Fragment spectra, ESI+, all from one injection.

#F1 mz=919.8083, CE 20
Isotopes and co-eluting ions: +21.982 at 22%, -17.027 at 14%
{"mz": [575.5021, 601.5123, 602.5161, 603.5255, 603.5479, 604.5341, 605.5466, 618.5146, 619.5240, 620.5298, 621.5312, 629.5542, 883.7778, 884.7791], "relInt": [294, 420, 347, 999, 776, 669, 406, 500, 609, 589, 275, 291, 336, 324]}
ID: Ion formula C57H108NO7+; adduct and structure open. The selected precursor is its M+1 isotope peak. tR 7.6 min.

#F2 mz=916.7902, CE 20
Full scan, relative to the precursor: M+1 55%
{"mz": [599.5012, 601.5164, 602.5218, 603.5281, 604.5353, 605.5393, 615.4962, 616.4960, 617.5105, 618.5145, 619.5263, 620.5297, 883.7675, 916.7878], "relInt": [79, 709, 334, 319, 218, 72, 134, 156, 999, 523, 872, 357, 140, 189], "annotation": ["C39H67O4+", "C39H69O4+", "", "", "", "", "C39H67O5+", "C38H66NO5+", "C39H69O5+", "", "C39H71O5+", "", "C56H101NO6+•", "C57H106NO7+ (precursor)"]}
ID: Best ion formula, uncertain: C57H106NO7+. tR 7.6 min.

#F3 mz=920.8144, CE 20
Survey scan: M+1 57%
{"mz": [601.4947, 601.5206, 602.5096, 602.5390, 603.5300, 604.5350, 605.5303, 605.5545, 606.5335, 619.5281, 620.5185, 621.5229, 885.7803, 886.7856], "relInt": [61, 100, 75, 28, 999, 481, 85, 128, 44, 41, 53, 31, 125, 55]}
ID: Ion formula C57H108NO7+; adduct and structure open. The selected precursor is its M+2 isotope peak. tR 7.7 min.

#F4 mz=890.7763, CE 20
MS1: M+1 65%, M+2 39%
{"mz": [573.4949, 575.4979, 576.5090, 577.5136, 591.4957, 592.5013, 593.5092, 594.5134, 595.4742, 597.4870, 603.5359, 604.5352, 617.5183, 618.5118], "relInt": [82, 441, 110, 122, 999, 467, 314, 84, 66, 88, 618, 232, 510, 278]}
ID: Ion formula C55H104NO7+; adduct and structure open. A better scan would help confirm this. tR 7.6 min.

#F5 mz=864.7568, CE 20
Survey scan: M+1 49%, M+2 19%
{"mz": [261.2137, 261.2242, 279.2380, 313.2704, 467.3606, 551.5001, 552.5082, 573.4784, 591.4960, 592.4753, 592.5013, 593.4988, 847.7203, 864.7454], "relInt": [55, 65, 132, 59, 101, 583, 186, 85, 999, 179, 220, 64, 72, 71], "annotation": ["", "", "", "", "C27H49NO5+•", "C35H67O4+", "", "", "C37H67O5+", "", "", "", "", ""]}
ID: Best ion formula, uncertain: C53H102NO7+. tR 7.7 min.

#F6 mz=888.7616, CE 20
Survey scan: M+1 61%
{"mz": [575.5029, 576.4960, 576.5176, 577.5183, 578.5137, 589.4820, 591.4972, 593.4822, 593.5147, 615.4990, 616.4989, 617.5111, 618.5048, 888.7684], "relInt": [719, 144, 75, 466, 147, 220, 451, 131, 256, 507, 207, 999, 256, 126], "annotation": ["C37H67O4+", "", "C33H70NO6+", "C37H69O4+", "C36H68NO4+", "C37H65O5+", "C37H67O5+", "", "C37H69O5+", "C39H67O5+", "", "C39H69O5+", "", "C55H102NO7+ (precursor)"]}
ID: Best ion formula, uncertain: C55H102NO7+. tR 7.5 min.

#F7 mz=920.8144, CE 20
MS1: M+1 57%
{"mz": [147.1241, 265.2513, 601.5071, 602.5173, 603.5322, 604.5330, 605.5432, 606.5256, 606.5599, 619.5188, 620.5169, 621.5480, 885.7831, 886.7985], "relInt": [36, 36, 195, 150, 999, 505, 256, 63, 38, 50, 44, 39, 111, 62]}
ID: Ion formula C57H108NO7+; adduct and structure open. The selected precursor is its M+2 isotope peak. (p = 0.95). tR 7.7 min.

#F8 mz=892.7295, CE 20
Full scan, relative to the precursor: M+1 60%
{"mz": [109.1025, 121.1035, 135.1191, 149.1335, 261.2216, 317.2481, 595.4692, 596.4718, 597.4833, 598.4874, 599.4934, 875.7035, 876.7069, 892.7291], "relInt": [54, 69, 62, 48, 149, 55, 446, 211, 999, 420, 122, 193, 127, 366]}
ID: Ion formula C57H98NO6+; adduct and structure open. A better scan would help confirm this. tR 7.7 min.

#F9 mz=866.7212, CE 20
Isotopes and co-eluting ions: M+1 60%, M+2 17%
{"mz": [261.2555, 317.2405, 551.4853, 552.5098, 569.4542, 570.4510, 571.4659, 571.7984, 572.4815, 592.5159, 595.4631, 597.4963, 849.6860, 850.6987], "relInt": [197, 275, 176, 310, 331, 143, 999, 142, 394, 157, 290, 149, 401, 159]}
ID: Ion formula C55H96NO6+; adduct and structure open. tR 7.6 min.

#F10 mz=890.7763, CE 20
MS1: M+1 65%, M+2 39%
{"mz": [575.4996, 576.5027, 577.5204, 591.5002, 592.5044, 593.5081, 594.5176, 599.4962, 603.5381, 604.5310, 617.5120, 618.5193, 619.5223, 890.7789], "relInt": [623, 233, 169, 999, 477, 379, 106, 86, 480, 157, 938, 411, 114, 132], "annotation": ["", "", "C37H69O4+", "C37H67O5+", "", "", "", "", "C39H71O4+", "C38H70NO4+", "C39H69O5+", "C39H70O5+•", "", "C55H104NO7+ (precursor)"]}
ID: Best ion formula, uncertain: C55H104NO7+. tR 7.6 min.

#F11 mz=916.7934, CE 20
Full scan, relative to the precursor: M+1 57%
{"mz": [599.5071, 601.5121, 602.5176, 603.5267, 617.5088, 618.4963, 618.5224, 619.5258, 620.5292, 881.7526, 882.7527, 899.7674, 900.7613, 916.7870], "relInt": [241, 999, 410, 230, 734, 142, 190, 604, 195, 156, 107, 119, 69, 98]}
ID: Ion formula C57H106NO7+; adduct and structure open. tR 7.7 min.

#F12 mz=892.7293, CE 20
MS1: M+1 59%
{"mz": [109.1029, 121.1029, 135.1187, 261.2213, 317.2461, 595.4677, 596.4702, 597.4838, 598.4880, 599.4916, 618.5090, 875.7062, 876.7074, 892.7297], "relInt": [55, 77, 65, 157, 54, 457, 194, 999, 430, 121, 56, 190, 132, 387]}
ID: Ion formula C57H98NO6+; adduct and structure open. A better scan would help confirm this. tR 7.7 min.

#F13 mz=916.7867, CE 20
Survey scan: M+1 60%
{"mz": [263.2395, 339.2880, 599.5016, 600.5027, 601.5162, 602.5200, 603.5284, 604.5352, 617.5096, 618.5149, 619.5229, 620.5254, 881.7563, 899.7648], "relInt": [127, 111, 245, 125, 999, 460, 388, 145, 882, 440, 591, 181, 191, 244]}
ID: Ion formula C57H106NO7+; adduct and structure open. A better scan would help confirm this. tR 7.7 min.

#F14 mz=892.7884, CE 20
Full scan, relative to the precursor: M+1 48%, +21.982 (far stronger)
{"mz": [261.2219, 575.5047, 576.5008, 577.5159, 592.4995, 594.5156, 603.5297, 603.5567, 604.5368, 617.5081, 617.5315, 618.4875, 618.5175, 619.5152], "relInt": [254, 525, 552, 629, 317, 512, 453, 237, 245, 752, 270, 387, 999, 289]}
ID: Best ion formula, uncertain: C55H106NO7+. A better scan would help confirm this. tR 7.5 min.

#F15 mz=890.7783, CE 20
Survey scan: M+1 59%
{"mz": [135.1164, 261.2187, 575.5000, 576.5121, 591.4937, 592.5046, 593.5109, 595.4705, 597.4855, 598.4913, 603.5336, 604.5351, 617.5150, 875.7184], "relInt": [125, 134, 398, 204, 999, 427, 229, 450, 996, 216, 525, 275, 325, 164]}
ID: Ion formula C55H104NO7+; adduct and structure open. tR 7.6 min.

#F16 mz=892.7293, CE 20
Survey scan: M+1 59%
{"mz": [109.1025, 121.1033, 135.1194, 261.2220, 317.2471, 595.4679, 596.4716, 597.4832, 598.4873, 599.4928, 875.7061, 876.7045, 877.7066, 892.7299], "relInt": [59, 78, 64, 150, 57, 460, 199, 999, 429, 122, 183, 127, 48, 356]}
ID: Ion formula C57H98NO6+; adduct and structure open. A better scan would help confirm this. tR 7.7 min.

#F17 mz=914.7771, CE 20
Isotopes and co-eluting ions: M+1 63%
{"mz": [601.5156, 602.5230, 603.5327, 604.5378, 613.4776, 615.4963, 616.4999, 617.5121, 618.5147, 619.5264, 620.5309, 879.7299, 880.7355, 914.7870], "relInt": [706, 223, 578, 203, 113, 632, 256, 999, 312, 604, 140, 100, 96, 89], "annotation": ["C39H69O4+", "", "C39H71O4+", "", "", "C39H67O5+", "", "C39H69O5+", "", "C39H71O5+", "", "", "C56H98NO6+ (CH6O lost)", "C57H104NO7+ (precursor)"]}
ID: Best ion formula, uncertain: C57H104NO7+. tR 7.6 min.

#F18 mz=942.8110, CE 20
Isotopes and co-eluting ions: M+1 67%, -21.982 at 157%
{"mz": [599.4742, 599.5055, 600.5052, 601.5029, 629.5244, 643.5275, 644.5328, 645.5250, 645.5555, 646.5453, 647.5339, 647.5568, 648.5566, 942.8082], "relInt": [319, 999, 376, 324, 194, 458, 273, 791, 802, 927, 208, 531, 168, 212], "annotation": ["", "", "", "C35H69O7+", "", "C39H72NaO5+", "", "", "", "", "", "", "", "C57H109NNaO7+ (precursor)"]}
ID: Best ion formula, uncertain: C57H109NNaO7+. This ion alone may not settle the call. (p = 0.75). tR 7.7 min.

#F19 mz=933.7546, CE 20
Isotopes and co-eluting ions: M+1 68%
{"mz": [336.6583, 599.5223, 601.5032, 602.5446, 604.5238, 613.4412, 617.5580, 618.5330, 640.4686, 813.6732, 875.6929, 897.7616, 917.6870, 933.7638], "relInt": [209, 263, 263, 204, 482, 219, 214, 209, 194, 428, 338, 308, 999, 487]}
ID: No confident match or formula. tR 7.7 min.

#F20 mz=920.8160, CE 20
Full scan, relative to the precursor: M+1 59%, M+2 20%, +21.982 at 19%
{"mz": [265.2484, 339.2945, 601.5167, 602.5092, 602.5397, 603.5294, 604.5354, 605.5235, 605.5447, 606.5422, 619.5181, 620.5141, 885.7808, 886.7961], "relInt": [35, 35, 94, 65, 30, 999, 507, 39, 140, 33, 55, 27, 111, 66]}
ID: Best ion formula, uncertain: C57H110NO7+. tR 7.7 min.

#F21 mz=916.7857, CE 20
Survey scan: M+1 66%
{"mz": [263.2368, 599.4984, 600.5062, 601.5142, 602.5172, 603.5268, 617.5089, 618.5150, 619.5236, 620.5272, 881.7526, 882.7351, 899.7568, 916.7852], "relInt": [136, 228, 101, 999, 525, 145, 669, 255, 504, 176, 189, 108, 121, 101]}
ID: Best ion formula, uncertain: C57H104NO7+. The selected precursor is its M+2 isotope peak. tR 7.7 min.

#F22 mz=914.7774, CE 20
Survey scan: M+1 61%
{"mz": [279.2299, 597.4873, 601.5183, 602.5203, 603.5314, 604.5327, 615.4957, 616.4998, 617.5111, 618.5157, 879.7405, 880.7354, 897.7552, 914.7766], "relInt": [107, 162, 731, 336, 403, 168, 999, 419, 694, 290, 182, 118, 130, 148], "annotation": ["", "C39H65O4+", "C39H69O4+", "", "C39H71O4+", "", "C39H67O5+", "", "C39H69O5+", "", "C57H99O6+ (H2O + NH3 lost)", "C56H98NO6+ (CH6O lost)", "C57H101O7+ (NH3 lost)", "C57H104NO7+ (precursor)"]}
ID: Best ion formula, uncertain: C57H104NO7+. tR 7.5 min.

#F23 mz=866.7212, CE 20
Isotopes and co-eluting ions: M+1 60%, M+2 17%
{"mz": [299.2742, 551.5044, 552.5032, 569.4567, 571.4576, 571.4807, 572.4697, 591.4880, 591.5096, 592.4966, 597.4430, 597.4927, 849.6866, 866.7154], "relInt": [509, 839, 709, 467, 866, 498, 379, 664, 397, 999, 306, 292, 422, 278], "annotation": ["C22H35+", "C35H67O4+", "", "C37H61O4+", "C36H61NO4+•", "", "C36H62NO4+", "C36H65NO5+•", "", "C36H66NO5+", "", "", "", "C55H96NO6+ (precursor)"]}
ID: Best ion formula, uncertain: C55H96NO6+. Likely class: Glycerolipids. (p = 0.81). tR 7.6 min.

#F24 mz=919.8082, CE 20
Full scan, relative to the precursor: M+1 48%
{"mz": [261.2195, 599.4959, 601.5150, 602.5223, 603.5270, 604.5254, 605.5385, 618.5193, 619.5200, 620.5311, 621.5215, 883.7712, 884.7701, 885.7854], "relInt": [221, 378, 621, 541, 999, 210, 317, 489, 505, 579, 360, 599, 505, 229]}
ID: Ion formula C57H108NO7+; adduct and structure open. The selected precursor is its M+1 isotope peak. tR 7.6 min.

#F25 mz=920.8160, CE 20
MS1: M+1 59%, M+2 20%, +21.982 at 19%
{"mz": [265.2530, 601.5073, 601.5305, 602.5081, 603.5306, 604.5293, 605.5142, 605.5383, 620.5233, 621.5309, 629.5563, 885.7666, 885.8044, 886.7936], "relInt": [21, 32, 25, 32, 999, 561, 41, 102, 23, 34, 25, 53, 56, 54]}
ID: Best ion formula, uncertain: C57H110NO7+. tR 7.7 min.

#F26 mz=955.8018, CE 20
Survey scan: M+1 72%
{"mz": [106.0504, 161.1235, 321.2352, 355.2617, 598.4664, 615.5008, 659.5689, 871.7344], "relInt": [146, 140, 200, 166, 999, 160, 180, 120], "annotation": ["C3H8NO3+", "", "", "C24H35O2+", "C34H64NO7+", "C39H67O5+", "", ""]}
ID: Best ion formula, uncertain: C59H107N2O7+. This ion alone may not settle the call. (p = 0.90). tR 7.6 min.

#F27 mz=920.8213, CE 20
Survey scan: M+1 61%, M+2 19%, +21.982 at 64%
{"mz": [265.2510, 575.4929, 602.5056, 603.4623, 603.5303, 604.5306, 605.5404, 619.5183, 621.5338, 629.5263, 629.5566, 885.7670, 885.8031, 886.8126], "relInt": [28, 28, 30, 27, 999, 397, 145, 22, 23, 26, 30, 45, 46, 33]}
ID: Best ion formula, uncertain: C57H110NO7+. tR 7.7 min.

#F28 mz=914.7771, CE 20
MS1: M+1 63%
{"mz": [259.2038, 601.5171, 602.5213, 603.5313, 604.5339, 604.5517, 613.4858, 614.4844, 615.4948, 616.4945, 617.5118, 618.5181, 619.5264, 620.5319], "relInt": [58, 599, 163, 349, 161, 67, 78, 54, 316, 129, 999, 296, 816, 169], "annotation": ["", "C39H69O4+", "", "C39H71O4+", "", "C35H74NO6+", "C39H65O5+", "", "C39H67O5+", "C38H66NO5+", "C39H69O5+", "", "C39H71O5+", ""]}
ID: Best ion formula, uncertain: C57H104NO7+. tR 7.6 min.

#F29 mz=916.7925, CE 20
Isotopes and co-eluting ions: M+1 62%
{"mz": [265.2472, 599.4981, 601.5193, 602.5004, 602.5230, 603.5314, 604.5342, 605.5458, 617.5117, 618.5186, 619.5276, 620.5295, 883.7750, 916.7947], "relInt": [67, 91, 677, 88, 211, 211, 117, 72, 999, 476, 878, 321, 90, 151], "annotation": ["", "", "C39H69O4+", "C34H68NO7+", "", "C39H71O4+", "", "", "C39H69O5+", "C39H70O5+•", "C39H71O5+", "", "", "C57H106NO7+ (precursor)"]}
ID: Best ion formula, uncertain: C57H106NO7+. tR 7.6 min.

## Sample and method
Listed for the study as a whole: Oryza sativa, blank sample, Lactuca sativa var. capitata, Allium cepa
MS platform: Waters Xevo G2 Q-Tof
Sample: cultivar: Enrei; tissue: seed; organism: Glycine max
Study: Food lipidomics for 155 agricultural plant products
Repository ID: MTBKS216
